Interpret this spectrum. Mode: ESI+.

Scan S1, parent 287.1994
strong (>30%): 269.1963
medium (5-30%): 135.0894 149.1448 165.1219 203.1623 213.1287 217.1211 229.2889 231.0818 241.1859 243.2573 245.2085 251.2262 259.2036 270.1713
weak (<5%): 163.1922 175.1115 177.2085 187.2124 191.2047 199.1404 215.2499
Best ion formula, uncertain: C19H27O2+. This ion alone may not settle the call. Some main peaks are unassigned, so the spectrum may be mixed. Retention 11.9 min.

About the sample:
Source: Homo sapiens
Instrument: LTQ Orbitrap Velos
Sample metadata: material: primary human microvascular endothelial cells; extract: MPLEx chloroform phase (lipids); method: lipidomics, positive mode, HSS T3 column, LTQ Orbitrap Velos; time: 24 h; treatment: icMERS-CoV infection
Title: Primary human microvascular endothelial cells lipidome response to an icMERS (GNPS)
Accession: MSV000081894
